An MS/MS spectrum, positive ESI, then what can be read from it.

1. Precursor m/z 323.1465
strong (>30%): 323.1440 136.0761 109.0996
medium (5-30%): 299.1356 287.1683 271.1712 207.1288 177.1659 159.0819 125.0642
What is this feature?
Ion formula probably C15H24NaO6+. The call may need more than this one scan. Some main peaks are unassigned, so the spectrum may be mixed. tR 3.5 min.

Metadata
Sample origin: Homo sapiens
Mass spectrometer: maXis
Preparation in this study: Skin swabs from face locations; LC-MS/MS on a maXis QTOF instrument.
Time: day 1, 4 hours after first use
Treatment: Colgate facial cleanser
Material: facial skin swab
Project: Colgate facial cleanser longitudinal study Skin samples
